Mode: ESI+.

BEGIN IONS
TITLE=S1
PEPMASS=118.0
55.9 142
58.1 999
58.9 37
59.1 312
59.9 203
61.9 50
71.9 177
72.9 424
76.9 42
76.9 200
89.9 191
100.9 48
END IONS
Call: Reads as inorganic or metal-containing ion. This scan alone may not settle the call. Confidence 0.78. tR 12.9 min.

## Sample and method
Instrument: ABI Sciex 5600 TripleTOF
Preparation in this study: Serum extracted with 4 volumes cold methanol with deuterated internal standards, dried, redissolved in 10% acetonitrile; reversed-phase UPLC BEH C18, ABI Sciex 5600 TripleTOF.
Run details: run type: standard; chromatography: Reversed phase; ACQUITY UPLC BEH C18 (100 x 2.1mm,1.7um); material: Blood (serum)
Data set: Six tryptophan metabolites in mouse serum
